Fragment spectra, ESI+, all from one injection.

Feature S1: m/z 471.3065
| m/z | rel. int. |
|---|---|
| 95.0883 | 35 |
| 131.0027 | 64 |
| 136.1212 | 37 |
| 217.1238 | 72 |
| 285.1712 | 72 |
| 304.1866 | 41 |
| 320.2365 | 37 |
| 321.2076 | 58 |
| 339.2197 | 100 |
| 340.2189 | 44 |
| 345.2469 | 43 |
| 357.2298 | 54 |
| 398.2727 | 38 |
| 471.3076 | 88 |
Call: Best ion formula, uncertain: C27H44NaO5+. Another ion of the same compound would help confirm this. Some main peaks are unassigned, so the spectrum may be mixed. Retention time: 10.4 min.

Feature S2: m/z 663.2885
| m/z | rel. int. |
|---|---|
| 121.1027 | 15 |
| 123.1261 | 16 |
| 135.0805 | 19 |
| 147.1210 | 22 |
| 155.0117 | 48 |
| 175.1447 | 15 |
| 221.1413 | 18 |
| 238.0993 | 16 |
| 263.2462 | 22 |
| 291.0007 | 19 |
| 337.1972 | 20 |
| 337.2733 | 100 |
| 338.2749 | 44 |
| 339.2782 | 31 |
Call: Low-mass fragments fit 135.0805 C9H11O+. Formula: undetermined. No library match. Retention time: 9.5 min.

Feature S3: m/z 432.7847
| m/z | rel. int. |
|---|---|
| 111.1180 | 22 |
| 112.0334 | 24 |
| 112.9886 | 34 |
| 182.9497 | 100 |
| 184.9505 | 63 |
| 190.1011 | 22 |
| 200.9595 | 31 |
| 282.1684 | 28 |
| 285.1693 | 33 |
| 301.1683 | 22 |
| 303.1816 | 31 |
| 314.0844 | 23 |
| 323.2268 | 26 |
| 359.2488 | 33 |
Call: Formula: undetermined. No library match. Retention time: 10.1 min.

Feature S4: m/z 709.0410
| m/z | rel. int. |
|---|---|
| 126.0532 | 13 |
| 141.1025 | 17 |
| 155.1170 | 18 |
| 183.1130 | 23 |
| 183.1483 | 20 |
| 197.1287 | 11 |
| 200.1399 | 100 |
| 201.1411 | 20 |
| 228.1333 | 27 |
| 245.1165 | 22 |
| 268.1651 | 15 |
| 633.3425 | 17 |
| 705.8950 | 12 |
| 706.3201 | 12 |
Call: Low-mass fragments fit 141.1025 C7H13N2O+. Formula: undetermined. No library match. Retention time: 5.9 min.

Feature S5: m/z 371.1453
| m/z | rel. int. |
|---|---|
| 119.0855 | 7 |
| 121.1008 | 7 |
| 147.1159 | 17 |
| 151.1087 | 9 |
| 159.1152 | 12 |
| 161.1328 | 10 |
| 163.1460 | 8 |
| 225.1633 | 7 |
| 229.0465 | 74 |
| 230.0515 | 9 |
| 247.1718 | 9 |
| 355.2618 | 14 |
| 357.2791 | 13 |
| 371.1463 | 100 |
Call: Best ion formula, uncertain: C19H24NaO6+. Confidence 0.79. Retention time: 8.4 min.
Annotated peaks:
- 371.1463 C19H24NaO6+ (precursor)
- 229.0465 C11H10NaO4+ (loss of C8H14O2)
- 225.1633 C17H21+ (loss of C2H3NaO6)
- 161.1328 C12H17+
- 151.1087 C8H16NaO+
- 147.1159 C11H15+
- 121.1008 C9H13+
- 119.0855 C9H11+

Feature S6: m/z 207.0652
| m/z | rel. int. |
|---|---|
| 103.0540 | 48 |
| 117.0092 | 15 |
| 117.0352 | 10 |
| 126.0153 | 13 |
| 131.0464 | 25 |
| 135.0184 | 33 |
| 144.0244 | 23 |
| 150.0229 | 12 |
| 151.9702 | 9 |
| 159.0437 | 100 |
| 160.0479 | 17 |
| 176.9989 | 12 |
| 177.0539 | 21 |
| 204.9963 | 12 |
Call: Composition C11H11O4+; not identified further. Retention time: 6.6 min.

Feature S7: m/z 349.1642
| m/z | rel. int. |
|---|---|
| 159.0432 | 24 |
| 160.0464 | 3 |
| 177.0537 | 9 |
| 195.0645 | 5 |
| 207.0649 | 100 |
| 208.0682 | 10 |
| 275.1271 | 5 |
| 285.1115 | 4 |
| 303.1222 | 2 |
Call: [M+H]+ of C19H24O6; a weak lead is Mycophenolic acid ethyl ester, CCOC(=O)CCC(C)=CCc1c(O)c2c(c(C)c1OC)COC2=O or something close to it. Confidence 0.51. Retention time: 8.5 min.
Annotated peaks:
- 285.1115 C17H17O4+ (loss of C2H8O2)
- 275.1271 C16H19O4+ (loss of C3H6O2)
- 207.0649 C11H11O4+ (loss of C8H14O2)
- 195.0645 C10H11O4+ (loss of C9H14O2)
- 177.0537 C10H9O3+ (loss of C9H16O3)
- 159.0432 C10H7O2+ (loss of C9H18O4)
Ranked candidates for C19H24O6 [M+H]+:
- Mycophenolic acid ethyl ester, CCOC(=O)CCC(C)=CCc1c(O)c2c(c(C)c1OC)COC2=O (0.40)
- COC(=O)CC(C)C(C)=CCc1c(O)c2c(c(C)c1OC)COC2=O (0.07)
- CCC(CC(C)=CCc1c(O)c2c(c(C)c1OC)COC2=O)C(=O)O (0.05)
- COc1c(C)c2c(c(O)c1CC=C(C)C(C)C(C)C(=O)O)C(=O)OC2 (0.03)
- COC(=O)C(C)CC(C)=CCc1c(O)c2c(c(C)c1OC)COC2=O (0.03)
- something else (0.42)

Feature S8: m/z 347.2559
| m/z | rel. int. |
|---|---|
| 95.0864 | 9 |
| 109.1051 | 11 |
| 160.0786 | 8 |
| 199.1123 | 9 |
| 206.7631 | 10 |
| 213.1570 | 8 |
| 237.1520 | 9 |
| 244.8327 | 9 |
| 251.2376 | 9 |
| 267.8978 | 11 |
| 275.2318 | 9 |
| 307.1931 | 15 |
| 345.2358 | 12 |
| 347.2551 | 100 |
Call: Best ion formula, uncertain: C20H36NaO3+. Another ion of the same compound would help confirm this. Retention time: 11.1 min.

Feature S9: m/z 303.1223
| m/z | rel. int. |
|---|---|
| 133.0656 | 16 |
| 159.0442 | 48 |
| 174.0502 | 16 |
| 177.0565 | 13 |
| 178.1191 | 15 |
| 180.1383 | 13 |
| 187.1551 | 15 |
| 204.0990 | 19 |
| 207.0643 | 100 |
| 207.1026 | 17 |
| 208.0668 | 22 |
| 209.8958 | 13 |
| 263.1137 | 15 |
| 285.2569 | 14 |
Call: Composition C17H19O5+; not identified further. Some main peaks are unassigned, so the spectrum may be mixed. Retention time: 8.5 min.

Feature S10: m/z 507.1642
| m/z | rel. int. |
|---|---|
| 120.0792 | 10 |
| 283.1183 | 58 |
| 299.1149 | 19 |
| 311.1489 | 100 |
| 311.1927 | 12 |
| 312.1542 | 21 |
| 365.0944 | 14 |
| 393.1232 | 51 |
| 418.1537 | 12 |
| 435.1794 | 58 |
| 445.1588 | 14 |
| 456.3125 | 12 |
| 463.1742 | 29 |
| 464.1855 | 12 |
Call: Likely formula C21H26N6O7S ([M+H]+, ion C21H27N6O7S+). Confidence 0.84. Retention time: 6.5 min.
Annotated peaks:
- 463.1742 C20H27N6O5S+ (loss of CO2)
- 435.1794 C19H27N6O4S+ (loss of C2O3)
- 418.1537 C19H24N5O4S+ (loss of C2H3NO3)
- 393.1232 C17H21N4O5S+ (loss of C4H6N2O2)
Ranked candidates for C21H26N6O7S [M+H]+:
- CCCc1nn(C)c2c(=O)[nH]c(-c3cc(S(=O)(=O)NCCNC(=O)C(=O)O)ccc3OCC)nc12 (in silico) (0.15)
- CCCc1nc(C)c2c(=O)[nH]c(-c3cc(S(=O)(=O)NCCNC(=O)C(=O)O)ccc3OCC)nn12 (0.04)
- something else (0.81)

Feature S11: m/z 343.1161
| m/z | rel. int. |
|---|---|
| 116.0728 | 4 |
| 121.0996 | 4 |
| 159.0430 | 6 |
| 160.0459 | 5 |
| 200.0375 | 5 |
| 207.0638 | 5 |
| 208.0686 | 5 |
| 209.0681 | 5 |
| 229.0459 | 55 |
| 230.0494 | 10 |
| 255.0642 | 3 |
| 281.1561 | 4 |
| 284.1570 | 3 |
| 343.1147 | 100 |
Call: [M+Na]+ of C17H20O6; probably mycophenolic acid, COc1c(C)c2c(c(O)c1CC=C(C)CCC(=O)O)C(=O)OC2 or a near isomer. Class: Isocoumarans. Confidence 0.89. Retention time: 6.6 min.
Annotated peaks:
- 343.1147 C17H20NaO6+ (precursor)
- 255.0642 C15H11O4+ (loss of C2H9NaO2)
- 229.0459 C11H10NaO4+ (loss of C6H10O2)
- 207.0638 C11H11O4+ (loss of C6H9NaO2)
- 159.0430 C10H7O2+ (loss of C7H13NaO4)
Ranked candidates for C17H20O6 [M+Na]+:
- mycophenolic acid, COc1c(C)c2c(c(O)c1CC=C(C)CCC(=O)O)C(=O)OC2 (0.38)
- COc1c(C)c2c(c(O)c1CC=C(C)CCC(=O)O)C(=O)CO2 (0.09)
- COc1c(C)c2c(c(O)c1CCC(C)=CCC(=O)O)C(=O)OC2 (0.08)
- CC(=CCc1c(O)c2c(c(C)c1CO)COC2=O)CCC(=O)O (0.08)
- COc1c(C)c2c(c(O)c1CC=CCCCC(=O)O)C(=O)OC2 (0.07)
- something else (0.30)

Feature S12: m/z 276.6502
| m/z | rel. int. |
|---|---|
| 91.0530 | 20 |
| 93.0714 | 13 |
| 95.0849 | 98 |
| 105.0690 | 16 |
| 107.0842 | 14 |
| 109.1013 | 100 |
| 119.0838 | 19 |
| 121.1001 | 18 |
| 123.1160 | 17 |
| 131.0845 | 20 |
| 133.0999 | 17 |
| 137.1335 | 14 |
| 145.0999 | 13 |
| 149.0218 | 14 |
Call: Formula: undetermined. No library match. Retention time: 9.0 min.

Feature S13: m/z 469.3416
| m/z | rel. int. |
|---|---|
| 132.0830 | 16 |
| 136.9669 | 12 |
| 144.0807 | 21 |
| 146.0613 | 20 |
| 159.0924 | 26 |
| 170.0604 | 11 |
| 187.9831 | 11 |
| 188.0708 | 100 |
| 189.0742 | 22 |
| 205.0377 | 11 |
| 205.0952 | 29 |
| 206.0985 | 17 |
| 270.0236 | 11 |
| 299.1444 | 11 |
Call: Likely the lipid FA 18:1 amide of tryptophan (C29H44N2O3, [M+H]+). Retention time: 12.1 min.

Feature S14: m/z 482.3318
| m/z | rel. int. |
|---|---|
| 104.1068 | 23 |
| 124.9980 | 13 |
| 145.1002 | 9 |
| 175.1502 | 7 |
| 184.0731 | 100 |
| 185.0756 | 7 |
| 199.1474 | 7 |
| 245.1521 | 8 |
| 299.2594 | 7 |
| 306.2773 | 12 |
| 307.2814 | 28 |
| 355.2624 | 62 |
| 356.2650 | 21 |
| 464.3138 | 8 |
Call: Low-mass fragments fit 145.1002 C11H13+, 104.1068 C5H14NO+. Often a marker: 104.1068 (choline); isomers are possible. Formula: undetermined. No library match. Retention time: 8.7 min.

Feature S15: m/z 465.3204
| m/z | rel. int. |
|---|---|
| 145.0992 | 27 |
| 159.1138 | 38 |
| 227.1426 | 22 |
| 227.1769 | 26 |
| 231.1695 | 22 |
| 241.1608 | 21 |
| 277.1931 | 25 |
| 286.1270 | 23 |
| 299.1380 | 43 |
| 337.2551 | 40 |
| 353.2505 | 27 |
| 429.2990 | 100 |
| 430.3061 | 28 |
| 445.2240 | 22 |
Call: Precursor loses 2 H2O to 429.2990. Formula: undetermined. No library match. Retention time: 6.7 min.

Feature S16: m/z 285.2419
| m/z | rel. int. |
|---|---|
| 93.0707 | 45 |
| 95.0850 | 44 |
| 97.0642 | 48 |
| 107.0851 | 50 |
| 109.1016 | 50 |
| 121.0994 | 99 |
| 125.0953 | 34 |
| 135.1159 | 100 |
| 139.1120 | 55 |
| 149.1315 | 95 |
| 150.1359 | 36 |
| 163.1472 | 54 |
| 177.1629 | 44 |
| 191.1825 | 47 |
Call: Composition C17H33O3+; not identified further. Retention time: 10.2 min.

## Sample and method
Organisms in the study include: Homo sapiens, Rattus norvegicus
Mass spectrometer: maXis
Preparation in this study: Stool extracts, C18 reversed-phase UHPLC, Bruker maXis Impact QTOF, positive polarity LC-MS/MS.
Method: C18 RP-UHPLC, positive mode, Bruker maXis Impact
Material: stool
Data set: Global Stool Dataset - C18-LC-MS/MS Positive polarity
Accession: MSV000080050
